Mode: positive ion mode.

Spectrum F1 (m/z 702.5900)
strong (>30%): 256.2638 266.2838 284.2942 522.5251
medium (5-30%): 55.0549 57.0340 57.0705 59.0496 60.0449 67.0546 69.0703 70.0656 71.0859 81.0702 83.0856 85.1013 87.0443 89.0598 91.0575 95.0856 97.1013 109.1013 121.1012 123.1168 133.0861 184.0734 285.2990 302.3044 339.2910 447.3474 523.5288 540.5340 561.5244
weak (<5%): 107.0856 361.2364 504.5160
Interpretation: Probably HexCer 34:0;O2, C40H79NO8, as [M+H]+. Confidence 0.87. Retention 7.0 min.
Peak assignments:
55.0549 C4H7+
57.0340 C3H5O+
57.0705 C4H9+
59.0496 C3H7O+
60.0449 C2H6NO+
67.0546 C5H7+
69.0703 C5H9+
70.0656 C4H8N+
71.0859 C5H11+
81.0702 C6H9+
83.0856 C6H11+
85.1013 C6H13+
87.0443 C4H7O2+
95.0856 C7H11+
97.1013 C7H13+
109.1013 C8H13+
123.1168 C9H15+
184.0734 C9H12O4+•
256.2638 C16H34NO+
266.2838 C18H36N+
284.2942 C18H38NO+
302.3044 C18H40NO2+
339.2910 C21H39O3+
522.5251 C34H68NO2+
540.5340 C34H70NO3+
561.5244 C37H69O3+

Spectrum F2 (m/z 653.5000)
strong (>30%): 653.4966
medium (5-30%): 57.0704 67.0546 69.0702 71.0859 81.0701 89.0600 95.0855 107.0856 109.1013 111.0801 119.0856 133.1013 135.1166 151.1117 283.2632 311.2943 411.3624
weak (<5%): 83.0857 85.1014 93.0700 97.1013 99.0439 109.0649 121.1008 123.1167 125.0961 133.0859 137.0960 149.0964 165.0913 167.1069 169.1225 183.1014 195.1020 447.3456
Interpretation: Tentative composition C38H69O8+. Confidence 0.50. Retention 6.9 min.
Peak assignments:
57.0704 C4H9+
67.0546 C5H7+
69.0702 C5H9+
71.0859 C5H11+
81.0701 C6H9+
83.0857 C6H11+
85.1014 C6H13+
93.0700 C7H9+
95.0855 C7H11+
97.1013 C7H13+
99.0439 C5H7O2+
107.0856 C8H11+
109.0649 C7H9O+
109.1013 C8H13+
111.0801 C7H11O+
119.0856 C9H11+
123.1167 C9H15+
133.1013 C10H13+
135.1166 C10H15+
137.0960 C9H13O+
149.0964 C10H13O+
151.1117 C10H15O+
165.0913 C10H13O2+
167.1069 C10H15O2+
169.1225 C10H17O2+
183.1014 C10H15O3+
195.1020 C11H15O3+
283.2632 C18H35O2+
311.2943 C20H39O2+
447.3456 C28H47O4+
653.4966 precursor

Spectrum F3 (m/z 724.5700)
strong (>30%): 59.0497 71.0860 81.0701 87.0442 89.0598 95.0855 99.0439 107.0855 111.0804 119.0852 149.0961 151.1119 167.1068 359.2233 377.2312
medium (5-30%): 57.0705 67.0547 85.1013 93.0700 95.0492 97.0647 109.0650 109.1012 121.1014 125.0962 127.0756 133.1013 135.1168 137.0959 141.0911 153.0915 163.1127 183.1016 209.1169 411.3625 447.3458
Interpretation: Tentative composition C42H78NO8+. A better scan would help confirm this. Confidence 0.81. Retention 7.0 min.
Peak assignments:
57.0705 C4H9+
59.0497 C3H7O+
67.0547 C5H7+
71.0860 C5H11+
81.0701 C6H9+
85.1013 C6H13+
87.0442 C4H7O2+
93.0700 C7H9+
95.0492 C6H7O+
95.0855 C7H11+
97.0647 C6H9O+
99.0439 C5H7O2+
107.0855 C8H11+
109.0650 C7H9O+
109.1012 C8H13+
111.0804 C7H11O+
119.0852 C9H11+
127.0756 C7H11O2+
133.1013 C10H13+
135.1168 C10H15+
137.0959 C9H13O+
141.0911 C8H13O2+
149.0961 C10H13O+
151.1119 C10H15O+
153.0915 C9H13O2+
163.1127 C11H15O+
167.1068 C10H15O2+
183.1016 C10H15O3+
209.1169 C12H17O3+
359.2233 C22H31O4+
377.2312 C22H33O5+
447.3458 C28H47O4+

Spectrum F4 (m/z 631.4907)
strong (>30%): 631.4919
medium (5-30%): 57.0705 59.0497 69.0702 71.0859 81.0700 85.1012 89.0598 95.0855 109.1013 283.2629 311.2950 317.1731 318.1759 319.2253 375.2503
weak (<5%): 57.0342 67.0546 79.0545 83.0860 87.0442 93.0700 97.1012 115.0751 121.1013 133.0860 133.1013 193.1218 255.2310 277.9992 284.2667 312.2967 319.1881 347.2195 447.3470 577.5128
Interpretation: Tentative composition C37H68NaO6+. Retention 7.0 min.
Peak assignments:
57.0342 C3H5O+
57.0705 C4H9+
59.0497 C3H7O+
67.0546 C5H7+
69.0702 C5H9+
71.0859 C5H11+
79.0545 C6H7+
81.0700 C6H9+
83.0860 C6H11+
85.1012 C6H13+
87.0442 C4H7O2+
93.0700 C7H9+
95.0855 C7H11+
97.1012 C7H13+
109.1013 C8H13+
115.0751 C6H11O2+
133.1013 C10H13+
193.1218 C12H17O2+
255.2310 C16H31O2+
283.2629 C18H35O2+
311.2950 C20H39O2+
319.1881 C17H28NaO4+
347.2195 C19H32NaO4+
375.2503 C21H36NaO4+
631.4919 precursor

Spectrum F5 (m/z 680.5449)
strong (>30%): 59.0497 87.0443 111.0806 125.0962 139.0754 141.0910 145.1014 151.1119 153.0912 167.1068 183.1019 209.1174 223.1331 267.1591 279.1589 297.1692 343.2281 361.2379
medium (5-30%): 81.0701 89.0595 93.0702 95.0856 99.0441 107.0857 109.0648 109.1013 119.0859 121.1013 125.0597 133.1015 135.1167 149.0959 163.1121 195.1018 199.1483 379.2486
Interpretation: Candidate ion formulas, none certain: C40H74NO7+ 0.60. If right, neutral C40H73NO7, [M+H]+. Assuming C40H74NO7+: main product ions: 379.2486 C22H35O5+, 361.2379 C22H33O4+, 343.2281 C22H31O3+, 297.1692 C16H25O5+, 279.1589 C16H23O4+, 267.1591 C15H23O4+, 223.1331 C13H19O3+, 209.1174 C12H17O3+, 199.1483 C15H19+, 195.1018 C11H15O3+, 183.1019 C10H15O3+, 167.1068 C10H15O2+, 163.1121 C11H15O+, 153.0912 C9H13O2+, 151.1119 C10H15O+, 149.0959 C10H13O+, 145.1014 C11H13+, 141.0910 C8H13O2+, 139.0754 C8H11O2+, 135.1167 C10H15+, 133.1015 C10H13+, 125.0597 C7H9O2+, 119.0859 C9H11+, 111.0806 C7H11O+, 109.1013 C8H13+, 109.0648 C7H9O+, 107.0857 C8H11+, 99.0441 C5H7O2+, 95.0856 C7H11+, 93.0702 C7H9+, 87.0443 C4H7O2+, 81.0701 C6H9+, 59.0497 C3H7O+. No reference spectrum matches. Retention 7.0 min.

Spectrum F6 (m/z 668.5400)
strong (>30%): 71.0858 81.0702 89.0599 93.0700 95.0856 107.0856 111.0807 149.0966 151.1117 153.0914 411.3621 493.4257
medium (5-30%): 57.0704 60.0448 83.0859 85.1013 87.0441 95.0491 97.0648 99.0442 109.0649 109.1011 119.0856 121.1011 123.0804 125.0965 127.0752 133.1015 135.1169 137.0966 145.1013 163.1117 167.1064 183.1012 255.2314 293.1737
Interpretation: Fragments with one fitting formula: 149.0966 C10H13O+, 145.1013 C11H13+, 137.0966 C9H13O+, 135.1169 C10H15+, 133.1015 C10H13+, 119.0856 C9H11+, 109.1011 C8H13+, 107.0856 C8H11+, 95.0856 C7H11+, 93.0700 C7H9+, 89.0599 C4H9O2+, 87.0441 C4H7O2+, 85.1013 C6H13+, 83.0859 C6H11+, 81.0702 C6H9+, 71.0858 C5H11+, 60.0448 C2H6NO+, 57.0704 C4H9+. Candidate ion formulas, none certain: C46H70NO2+ 0.22. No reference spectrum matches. Retention 7.0 min.

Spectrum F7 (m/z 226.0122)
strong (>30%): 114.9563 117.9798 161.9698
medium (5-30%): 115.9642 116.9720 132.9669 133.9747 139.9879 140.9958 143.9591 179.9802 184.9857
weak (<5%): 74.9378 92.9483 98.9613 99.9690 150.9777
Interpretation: Likely inorganic or metal-containing ion. Confidence 0.80. Retention 7.0 min.

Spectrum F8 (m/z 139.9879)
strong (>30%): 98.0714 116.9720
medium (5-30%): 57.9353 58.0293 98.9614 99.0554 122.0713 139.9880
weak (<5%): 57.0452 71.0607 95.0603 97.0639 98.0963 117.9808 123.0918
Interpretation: Likely inorganic or metal-containing ion. A better scan would help confirm this. Confidence 0.78. Retention 7.0 min.

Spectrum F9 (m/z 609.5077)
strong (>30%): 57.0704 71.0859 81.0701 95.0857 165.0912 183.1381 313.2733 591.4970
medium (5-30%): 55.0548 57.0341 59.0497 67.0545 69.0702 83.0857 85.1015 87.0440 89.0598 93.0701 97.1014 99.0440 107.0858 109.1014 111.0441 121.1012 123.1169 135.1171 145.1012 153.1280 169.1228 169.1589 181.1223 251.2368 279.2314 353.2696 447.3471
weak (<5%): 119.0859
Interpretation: C37H69O6+; most likely C37H68O6 as [M+H]+. No structure assigned. Confidence 0.91. Retention 7.0 min.
Peak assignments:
55.0548 C4H7+
57.0341 C3H5O+
57.0704 C4H9+
59.0497 C3H7O+
67.0545 C5H7+
69.0702 C5H9+
71.0859 C5H11+
81.0701 C6H9+
83.0857 C6H11+
85.1015 C6H13+
87.0440 C4H7O2+
93.0701 C7H9+
95.0857 C7H11+
97.1014 C7H13+
99.0440 C5H7O2+
107.0858 C8H11+
109.1014 C8H13+
111.0441 C6H7O2+
119.0859 C9H11+
123.1169 C9H15+
135.1171 C10H15+
145.1012 C11H13+
153.1280 C10H17O+
165.0912 C10H13O2+
169.1228 C10H17O2+
169.1589 C11H21O+
181.1223 C11H17O2+
183.1381 C11H19O2+
251.2368 C17H31O+
279.2314 C18H31O2+
313.2733 C19H37O3+
353.2696 C21H37O4+
591.4970 C37H67O5+ (H2O lost)

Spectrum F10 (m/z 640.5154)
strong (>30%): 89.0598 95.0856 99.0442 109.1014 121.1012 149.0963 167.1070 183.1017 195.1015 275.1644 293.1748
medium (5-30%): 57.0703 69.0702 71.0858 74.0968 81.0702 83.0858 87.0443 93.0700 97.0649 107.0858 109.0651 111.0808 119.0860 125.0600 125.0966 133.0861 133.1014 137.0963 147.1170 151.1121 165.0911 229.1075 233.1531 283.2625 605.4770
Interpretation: Tentative composition C37H70NO7+. This ion alone may not settle the call. Confidence 0.81. Retention 6.9 min.
Peak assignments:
57.0703 C4H9+
69.0702 C5H9+
71.0858 C5H11+
81.0702 C6H9+
83.0858 C6H11+
87.0443 C4H7O2+
93.0700 C7H9+
95.0856 C7H11+
97.0649 C6H9O+
99.0442 C5H7O2+
107.0858 C8H11+
109.0651 C7H9O+
109.1014 C8H13+
111.0808 C7H11O+
119.0860 C9H11+
125.0600 C7H9O2+
133.1014 C10H13+
137.0963 C9H13O+
147.1170 C11H15+
149.0963 C10H13O+
151.1121 C10H15O+
165.0911 C10H13O2+
167.1070 C10H15O2+
183.1017 C10H15O3+
195.1015 C11H15O3+
229.1075 C11H17O5+
233.1531 C15H21O2+
275.1644 C17H23O3+
283.2625 C18H35O2+
293.1748 C17H25O4+
605.4770 C37H65O6+ (H2O + NH3 lost)

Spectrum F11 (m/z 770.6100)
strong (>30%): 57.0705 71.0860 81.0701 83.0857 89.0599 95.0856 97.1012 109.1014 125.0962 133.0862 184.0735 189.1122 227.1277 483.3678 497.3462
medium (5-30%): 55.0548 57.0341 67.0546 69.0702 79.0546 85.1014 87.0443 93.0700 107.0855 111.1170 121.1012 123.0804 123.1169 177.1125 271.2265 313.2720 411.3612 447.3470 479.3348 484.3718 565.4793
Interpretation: Fragments with one fitting formula: 123.1169 C9H15+, 111.1170 C8H15+, 109.1014 C8H13+, 107.0855 C8H11+, 97.1012 C7H13+, 95.0856 C7H11+, 93.0700 C7H9+, 89.0599 C4H9O2+, 87.0443 C4H7O2+, 85.1014 C6H13+, 83.0857 C6H11+, 81.0701 C6H9+, 79.0546 C6H7+, 71.0860 C5H11+, 69.0702 C5H9+, 67.0546 C5H7+, 57.0705 C4H9+, 57.0341 C3H5O+, 55.0548 C4H7+. No confident formula. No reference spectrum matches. Retention 6.9 min.

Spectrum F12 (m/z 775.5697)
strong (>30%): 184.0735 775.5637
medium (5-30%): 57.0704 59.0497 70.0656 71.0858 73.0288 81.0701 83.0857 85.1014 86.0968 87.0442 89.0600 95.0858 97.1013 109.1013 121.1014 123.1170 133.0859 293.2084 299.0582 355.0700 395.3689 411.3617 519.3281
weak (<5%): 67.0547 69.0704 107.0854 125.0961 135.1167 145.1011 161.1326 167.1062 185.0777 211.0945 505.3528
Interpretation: Fragments with one fitting formula: 123.1170 C9H15+, 109.1013 C8H13+, 97.1013 C7H13+, 95.0858 C7H11+, 89.0600 C4H9O2+, 87.0442 C4H7O2+, 86.0968 C5H12N+, 85.1014 C6H13+, 83.0857 C6H11+, 81.0701 C6H9+, 73.0288 C3H5O2+, 71.0858 C5H11+, 70.0656 C4H8N+, 59.0497 C3H7O+, 57.0704 C4H9+. No confident formula. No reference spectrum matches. Retention 7.0 min.

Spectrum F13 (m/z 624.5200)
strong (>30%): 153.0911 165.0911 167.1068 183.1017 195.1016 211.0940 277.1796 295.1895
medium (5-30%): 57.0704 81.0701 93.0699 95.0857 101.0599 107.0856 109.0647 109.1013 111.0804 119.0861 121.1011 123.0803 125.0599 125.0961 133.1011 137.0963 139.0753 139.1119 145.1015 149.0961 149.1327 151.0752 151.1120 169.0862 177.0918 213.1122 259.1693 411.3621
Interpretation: Tentative composition C37H70NO6+. Confidence 0.52. Retention 6.9 min.
Peak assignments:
57.0704 C4H9+
81.0701 C6H9+
93.0699 C7H9+
95.0857 C7H11+
101.0599 C5H9O2+
107.0856 C8H11+
109.0647 C7H9O+
109.1013 C8H13+
111.0804 C7H11O+
119.0861 C9H11+
123.0803 C8H11O+
125.0599 C7H9O2+
133.1011 C10H13+
137.0963 C9H13O+
139.0753 C8H11O2+
139.1119 C9H15O+
145.1015 C11H13+
149.0961 C10H13O+
149.1327 C11H17+
151.0752 C9H11O2+
151.1120 C10H15O+
153.0911 C9H13O2+
165.0911 C10H13O2+
167.1068 C10H15O2+
169.0862 C9H13O3+
177.0918 C11H13O2+
183.1017 C10H15O3+
195.1016 C11H15O3+
213.1122 C11H17O4+
259.1693 C17H23O2+
277.1796 C17H25O3+
295.1895 C17H27O4+

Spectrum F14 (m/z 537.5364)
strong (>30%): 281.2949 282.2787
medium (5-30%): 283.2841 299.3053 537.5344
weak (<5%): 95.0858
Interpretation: Likely N-[2-(hexadecanoylamino)ethyl]hexadecanamide, CCCCCCCCCCCCCCCC(=O)NCCNC(=O)CCCCCCCCCCCCCCC or a close isomer (C34H68N2O2, [M+H]+). Confidence 0.72. Retention 6.9 min.
Chance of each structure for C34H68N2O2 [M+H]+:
N-[2-(hexadecanoylamino)ethyl]hexadecanamide, CCCCCCCCCCCCCCCC(=O)NCCNC(=O)CCCCCCCCCCCCCCC, p=72%
2-hexyl-N-[2-(2-hexyldecanoylamino)ethyl]decanamide, CCCCCCCCC(CCCCCC)C(=O)NCCNC(=O)C(CCCCCC)CCCCCCCC, p=4%
none of these, p=24%
Peak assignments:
281.2949 C18H37N2+
282.2787 C18H36NO+
299.3053 C18H39N2O+
537.5344 precursor

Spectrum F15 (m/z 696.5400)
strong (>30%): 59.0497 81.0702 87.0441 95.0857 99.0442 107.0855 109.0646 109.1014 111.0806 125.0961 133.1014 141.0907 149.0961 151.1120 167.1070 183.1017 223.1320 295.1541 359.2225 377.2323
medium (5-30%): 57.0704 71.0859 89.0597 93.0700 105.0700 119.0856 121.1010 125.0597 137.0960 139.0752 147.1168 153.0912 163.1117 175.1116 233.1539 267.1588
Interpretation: Candidate ion formulas, none certain: C40H74NO8+ 0.58. If right, neutral C40H73NO8, [M+H]+. Assuming C40H74NO8+: main product ions: 377.2323 C22H33O5+, 359.2225 C22H31O4+, 295.1541 C16H23O5+, 267.1588 C15H23O4+, 233.1539 C15H21O2+, 223.1320 C13H19O3+, 183.1017 C10H15O3+, 175.1116 C12H15O+, 167.1070 C10H15O2+, 163.1117 C11H15O+, 153.0912 C9H13O2+, 151.1120 C10H15O+, 149.0961 C10H13O+, 147.1168 C11H15+, 141.0907 C8H13O2+, 139.0752 C8H11O2+, 137.0960 C9H13O+, 133.1014 C10H13+, 125.0597 C7H9O2+, 119.0856 C9H11+, 111.0806 C7H11O+, 109.1014 C8H13+, 109.0646 C7H9O+, 107.0855 C8H11+, 105.0700 C8H9+, 99.0442 C5H7O2+, 95.0857 C7H11+, 93.0700 C7H9+, 87.0441 C4H7O2+, 81.0702 C6H9+, 71.0859 C5H11+, 59.0497 C3H7O+, 57.0704 C4H9+. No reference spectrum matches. Retention 6.9 min.

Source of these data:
Sample origin: Homo sapiens
Instrument: Q Exactive
Study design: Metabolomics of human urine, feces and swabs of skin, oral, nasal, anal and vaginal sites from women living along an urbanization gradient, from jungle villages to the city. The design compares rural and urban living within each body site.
Method: C18 positive ESI, Q Exactive
Material: oral cavity
Clinical group: healthy
Extract: ethanol-water (9:1)
Title: Amerindians UrbanizationGradient
